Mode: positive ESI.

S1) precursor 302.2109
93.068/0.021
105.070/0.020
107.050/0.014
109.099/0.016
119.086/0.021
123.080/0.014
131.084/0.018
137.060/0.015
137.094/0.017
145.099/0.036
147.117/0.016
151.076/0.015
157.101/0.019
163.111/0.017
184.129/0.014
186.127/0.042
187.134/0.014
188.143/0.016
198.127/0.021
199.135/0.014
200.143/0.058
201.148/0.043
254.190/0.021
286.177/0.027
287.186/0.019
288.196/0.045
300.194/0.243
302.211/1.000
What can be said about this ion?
Ion formula probably C19H28NO2+. Retention 244 s.

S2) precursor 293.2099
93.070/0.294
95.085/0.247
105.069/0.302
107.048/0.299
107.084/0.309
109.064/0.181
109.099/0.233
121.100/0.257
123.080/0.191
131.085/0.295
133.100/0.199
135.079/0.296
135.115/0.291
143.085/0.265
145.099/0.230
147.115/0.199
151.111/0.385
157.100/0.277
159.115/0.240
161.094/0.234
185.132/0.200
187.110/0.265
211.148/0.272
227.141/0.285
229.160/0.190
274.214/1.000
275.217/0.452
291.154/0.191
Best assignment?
Low-mass fragments fit 131.085 C10H11+, 123.080 C8H11O+, 121.100 C9H13+, 105.069 C8H9+, 95.085 C7H11+, 93.070 C7H9+. Retention 260 s.

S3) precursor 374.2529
79.054/0.056 (C6H7+)
81.070/0.036 (C6H9+)
85.028/0.078 (C4H5O2+)
87.043/0.033 (C4H7O2+)
93.070/0.133 (C7H9+)
95.084/0.079 (C7H11+)
97.066/0.070
107.084/0.152 (C8H11+)
109.101/0.104 (C8H13+)
111.079/0.049 (C7H11O+)
127.111/0.138 (C8H15O+)
131.085/0.038 (C10H11+)
133.099/0.038
135.116/0.605 (C10H15+)
136.118/0.074
144.101/0.131 (C7H14NO2+)
148.111/0.034 (C10H14N+)
151.039/0.059 (C8H7O3+)
153.127/0.485 (C10H17O+)
171.137/0.229 (C10H19O2+)
172.140/0.046
195.136/0.037 (C12H19O2+)
297.169/0.203 (C16H25O5+ loss of C3H11NO)
298.173/0.038
299.201/0.041
316.226/0.125
317.229/0.039
374.253/1.000 (precursor)
Which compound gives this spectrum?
Ion C19H36NO6+, likely [M+H]+ of C19H35NO6; structure open. Retention 233 s.
Ranked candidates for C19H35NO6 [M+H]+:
  CCCCCC(O)C1CCC(CC(=O)OC(CC(=O)[O-])C[N+](C)(C)C)O1 (in silico): 0.12
  not listed: 0.88

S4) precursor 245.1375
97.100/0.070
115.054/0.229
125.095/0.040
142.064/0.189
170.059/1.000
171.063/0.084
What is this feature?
Ion formula probably C12H21O5+. The call may need more than this one scan. Some main peaks are unassigned, so the spectrum may be mixed. Retention 215 s.

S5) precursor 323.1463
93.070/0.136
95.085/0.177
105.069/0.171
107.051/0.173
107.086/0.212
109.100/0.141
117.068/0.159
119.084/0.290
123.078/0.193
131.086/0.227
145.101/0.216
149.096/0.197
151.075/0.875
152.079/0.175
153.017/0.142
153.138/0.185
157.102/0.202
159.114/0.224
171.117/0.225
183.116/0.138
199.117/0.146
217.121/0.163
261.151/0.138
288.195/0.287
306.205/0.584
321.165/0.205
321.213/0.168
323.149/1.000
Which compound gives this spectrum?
Low-mass fragments fit 153.138 C9H17N2+, 151.075 C9H11O2+, 149.096 C10H13O+, 145.101 C11H13+, 131.086 C10H11+, 119.084 C9H11+, 109.100 C8H13+, 105.069 C8H9+, 95.085 C7H11+, 93.070 C7H9+. Retention 246 s.

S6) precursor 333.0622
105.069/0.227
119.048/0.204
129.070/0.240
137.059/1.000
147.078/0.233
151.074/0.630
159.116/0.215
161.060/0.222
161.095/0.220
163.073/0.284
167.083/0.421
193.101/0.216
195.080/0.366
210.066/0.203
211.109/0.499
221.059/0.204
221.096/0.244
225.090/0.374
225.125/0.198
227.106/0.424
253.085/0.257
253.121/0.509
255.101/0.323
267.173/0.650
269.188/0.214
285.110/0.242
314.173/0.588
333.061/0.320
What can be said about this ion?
The ion is C12H14N4NaO4S+. This ion alone may not settle the call. Retention 241 s.

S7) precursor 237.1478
67.054/0.046 (C5H7+)
79.054/0.049 (C6H7+)
81.069/0.036
91.053/0.118 (C7H7+)
93.069/0.046 (C7H9+)
95.085/0.036
105.068/0.112 (C8H9+)
107.085/0.038
109.104/0.043
115.054/0.055 (C9H7+)
119.084/0.067
121.101/0.045 (C9H13+)
125.059/0.074 (C7H9O2+)
133.102/0.068
135.079/1.000 (C9H11O+)
136.082/0.079
139.075/0.046 (C8H11O2+ loss of C6H10O)
145.066/0.039
147.114/0.036
157.099/0.042 (C12H13+ loss of C2H8O3)
159.115/0.035
160.050/0.040
163.073/0.036
179.145/0.042
181.086/0.244 (C10H13O3+ loss of C4H8)
182.087/0.039
190.061/0.041
196.141/0.084
What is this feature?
Ion C14H21O3+, likely [M+H]+ of C14H20O3; structure open. Retention 262 s.

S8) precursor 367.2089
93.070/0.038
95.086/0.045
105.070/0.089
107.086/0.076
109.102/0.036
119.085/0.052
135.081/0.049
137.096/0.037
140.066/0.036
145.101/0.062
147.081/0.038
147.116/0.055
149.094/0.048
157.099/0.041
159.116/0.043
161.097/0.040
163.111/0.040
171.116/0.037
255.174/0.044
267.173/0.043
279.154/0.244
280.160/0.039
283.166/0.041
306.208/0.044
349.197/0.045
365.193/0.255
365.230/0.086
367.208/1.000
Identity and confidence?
Ion formula probably C20H31O6+. This ion alone may not settle the call. Retention 258 s.

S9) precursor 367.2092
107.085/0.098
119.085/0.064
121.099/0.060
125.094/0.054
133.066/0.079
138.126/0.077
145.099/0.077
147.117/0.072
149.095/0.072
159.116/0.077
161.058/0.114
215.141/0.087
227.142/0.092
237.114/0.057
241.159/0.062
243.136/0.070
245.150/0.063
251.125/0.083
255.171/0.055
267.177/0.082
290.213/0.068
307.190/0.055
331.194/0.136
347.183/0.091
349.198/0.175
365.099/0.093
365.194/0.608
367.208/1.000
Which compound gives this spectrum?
Ion formula probably C20H31O6+. Retention 235 s.

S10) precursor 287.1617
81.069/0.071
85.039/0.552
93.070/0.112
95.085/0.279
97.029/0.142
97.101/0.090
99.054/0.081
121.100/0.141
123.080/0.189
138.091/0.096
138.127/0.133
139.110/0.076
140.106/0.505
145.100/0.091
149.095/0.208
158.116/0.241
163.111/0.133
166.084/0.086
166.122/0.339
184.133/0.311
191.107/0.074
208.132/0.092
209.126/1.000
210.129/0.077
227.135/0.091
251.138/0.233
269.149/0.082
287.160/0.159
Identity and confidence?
Low-mass fragments fit 166.122 C10H16NO+, 145.100 C11H13+, 138.127 C9H16N+, 138.091 C8H12NO+, 121.100 C9H13+, 99.054 C4H7N2O+, 97.101 C7H13+, 97.029 C5H5O2+, 95.085 C7H11+, 93.070 C7H9+, 85.039 C3H5N2O+, 81.069 C6H9+. Retention 185 s.

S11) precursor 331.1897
105.068/0.289 (C8H9+)
109.100/0.282 (C8H13+)
137.058/0.412 (C8H9O2+)
143.084/0.313 (C11H11+)
147.081/0.319
147.117/0.460 (C11H15+)
149.096/0.362 (C10H13O+)
161.095/0.316 (C11H13O+)
169.098/0.401
171.116/0.398 (C13H15+)
175.112/0.326
179.104/0.366
185.129/0.362
195.117/0.331
197.128/0.311
199.146/0.357 (C15H19+)
209.133/0.366
215.141/0.593 (C15H19O+)
227.142/0.409 (C16H19O+)
231.136/0.403 (C15H19O2+)
241.193/0.321 (C18H25+ loss of C2H2O4)
245.152/0.291 (C16H21O2+ loss of C4H6O2)
251.177/0.302 (C19H23+ loss of CH4O4)
269.189/0.669 (C19H25O+ loss of CH2O3)
285.182/0.317
287.201/0.490
314.210/0.384
315.194/1.000
Identity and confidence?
Ion C20H27O4+, likely [M+H]+ of C20H26O4; structure open. Retention 256 s.

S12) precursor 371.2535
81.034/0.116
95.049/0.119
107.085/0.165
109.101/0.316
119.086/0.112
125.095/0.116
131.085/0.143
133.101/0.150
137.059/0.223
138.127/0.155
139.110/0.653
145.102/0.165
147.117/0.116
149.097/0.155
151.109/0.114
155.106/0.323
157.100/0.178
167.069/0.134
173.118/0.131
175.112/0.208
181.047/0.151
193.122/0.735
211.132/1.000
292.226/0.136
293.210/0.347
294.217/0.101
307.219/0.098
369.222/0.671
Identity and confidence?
Low-mass fragments fit 157.100 C12H13+, 138.127 C9H16N+, 131.085 C10H11+, 109.101 C8H13+, 107.085 C8H11+, 95.049 C6H7O+, 81.034 C5H5O+. Retention 268 s.

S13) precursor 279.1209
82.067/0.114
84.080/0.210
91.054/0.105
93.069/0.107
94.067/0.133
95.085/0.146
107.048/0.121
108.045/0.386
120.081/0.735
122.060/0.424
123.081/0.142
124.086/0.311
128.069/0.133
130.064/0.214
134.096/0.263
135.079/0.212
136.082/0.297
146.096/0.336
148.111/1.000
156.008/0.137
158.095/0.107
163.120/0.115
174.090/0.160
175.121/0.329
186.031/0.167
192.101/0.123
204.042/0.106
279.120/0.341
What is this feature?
Low-mass fragments fit 158.095 C11H12N+, 148.111 C10H14N+, 146.096 C10H12N+, 134.096 C9H12N+, 130.064 C9H8N+, 124.086 C6H10N3+, 120.081 C8H10N+, 95.085 C7H11+, 93.069 C7H9+, 91.054 C7H7+, 84.080 C5H10N+. Often a marker: 130.064 (indole methylene), 120.081 (phenylalanine immonium), 84.080 (lysine or pipecolate immonium); isomers are possible. Retention 178 s.

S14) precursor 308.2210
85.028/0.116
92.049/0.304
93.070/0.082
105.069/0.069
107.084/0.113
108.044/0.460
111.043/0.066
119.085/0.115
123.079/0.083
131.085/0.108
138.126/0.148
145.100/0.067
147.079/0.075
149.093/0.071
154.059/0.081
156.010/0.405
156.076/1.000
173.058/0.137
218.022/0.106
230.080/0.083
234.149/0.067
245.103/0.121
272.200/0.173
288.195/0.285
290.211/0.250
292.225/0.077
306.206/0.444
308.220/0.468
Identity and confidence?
Ion formula probably C18H30NO3+. Retention 242 s.

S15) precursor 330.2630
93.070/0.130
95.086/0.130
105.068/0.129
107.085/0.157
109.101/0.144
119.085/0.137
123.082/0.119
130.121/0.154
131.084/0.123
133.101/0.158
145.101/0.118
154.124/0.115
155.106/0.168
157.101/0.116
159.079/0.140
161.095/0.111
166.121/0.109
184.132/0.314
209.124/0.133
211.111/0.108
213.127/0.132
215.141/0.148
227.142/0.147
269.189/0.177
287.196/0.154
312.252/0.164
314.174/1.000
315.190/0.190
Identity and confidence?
The ion is C18H36NO4+. Retention 262 s.

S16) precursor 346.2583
93.071/0.202
95.085/0.228 (C7H11+)
105.070/0.186 (C8H9+)
107.048/0.162 (C7H7O+)
107.086/0.161 (C8H11+)
109.100/0.392 (C8H13+)
119.084/0.182 (C9H11+)
121.100/0.161 (C9H13+)
123.079/0.139 (C8H11O+)
125.096/0.152 (C8H13O+)
130.122/1.000 (C7H16NO+)
131.086/0.149
133.099/0.144
135.079/0.169 (C9H11O+)
137.093/0.203
139.111/0.165 (C9H15O+)
142.122/0.307 (C8H16NO+)
145.101/0.160 (C11H13+)
153.088/0.147
154.121/0.320 (C9H16NO+)
155.107/0.346 (C9H15O2+)
166.122/0.211 (C10H16NO+)
184.132/0.342 (C10H18NO2+)
196.130/0.272
282.242/0.166 (C17H32NO2+ loss of CH2O2 + H2O)
292.227/0.249
310.238/0.159
328.249/0.295
Best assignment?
Ion formula probably C18H36NO5+. This ion alone may not settle the call. Retention 245 s.

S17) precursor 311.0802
92.049/0.192 (C6H6N+ from *c1ccc(N)cc1)
108.044/0.392 (C6H6NO+)
127.050/0.034
141.052/0.048
154.060/0.089 (C6H8N3O2+ from *Nc1cc(OC)nc(OC)n1)
155.068/0.074
156.010/0.337 (C6H6NO2S+ from *S(=O)(=O)c1ccc(N)cc1)
156.076/1.000 (C6H10N3O2+ from *Nc1cc(OC)nc(OC)n1)
157.079/0.065
173.057/0.101 (C9H7N3O+•)
218.022/0.091 (C6H8N3O4S+ from *S(=O)(=O)Nc1cc(OC)nc(OC)n1)
230.078/0.039
245.102/0.109 (C12H13N4O2+ loss of H2O2S)
311.079/0.130 (precursor)
Identity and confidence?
Likely Sulfadimethoxine, COc1cc(NS(=O)(=O)c2ccc(N)cc2)nc(OC)n1 (C12H14N4O4S, [M+H]+). Likely class: Benzene and substituted derivatives. Retention 242 s.
Ranked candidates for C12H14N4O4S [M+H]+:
  Sulfadimethoxine, COc1cc(NS(=O)(=O)c2ccc(N)cc2)nc(OC)n1: 0.78
  sulphamoprine, COc1cc(OC)nc(NS(=O)(=O)c2ccc(N)cc2)n1: 0.09
  Sulfadoxine, COc1ncnc(NS(=O)(=O)c2ccc(N)cc2)c1OC: 0.05
  not listed: 0.08

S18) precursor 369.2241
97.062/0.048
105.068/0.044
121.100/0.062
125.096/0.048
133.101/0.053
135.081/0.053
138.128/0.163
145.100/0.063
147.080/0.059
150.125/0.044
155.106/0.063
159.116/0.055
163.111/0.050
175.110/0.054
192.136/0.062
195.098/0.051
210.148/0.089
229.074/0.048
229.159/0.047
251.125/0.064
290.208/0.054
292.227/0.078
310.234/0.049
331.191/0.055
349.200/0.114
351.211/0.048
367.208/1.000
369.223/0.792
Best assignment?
Low-mass fragments fit 163.111 C11H15O+, 159.116 C12H15+, 155.106 C9H15O2+, 145.100 C11H13+, 138.128 C9H16N+, 121.100 C9H13+. Retention 232 s.

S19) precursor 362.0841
81.069/0.041 (C6H9+)
85.031/0.067
95.084/0.057
107.083/0.067
117.069/0.045 (C9H9+)
121.063/0.045
123.114/0.040
133.101/0.043
135.079/0.036
137.096/0.075 (C9H13O+)
139.074/0.105 (C8H11O2+)
139.112/0.055 (C9H15O+)
141.090/0.040
144.042/0.044
144.101/0.050 (C7H14NO2+)
145.045/0.045
146.062/0.038
147.076/0.037
153.090/0.051 (C9H13O2+)
154.120/0.039
159.096/0.043
164.069/0.134
165.076/0.048 (C6H13O5+)
186.052/1.000 (C9H9NNaO2+)
187.056/0.077
199.022/0.084 (C8H7O6+)
204.060/0.058
282.157/0.044
What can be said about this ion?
Ion C15H17NNaO8+, likely [M+Na]+ of C15H17NO8; structure open. This ion alone may not settle the call. Retention 175 s.

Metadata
Organism or sample type: Mus musculus
Acquired on: maXis
Preparation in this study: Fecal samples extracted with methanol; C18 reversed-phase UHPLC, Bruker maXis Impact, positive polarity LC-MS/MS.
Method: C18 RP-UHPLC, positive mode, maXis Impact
Material: feces
Extract: methanol
Project: SEED Mouse Fecal
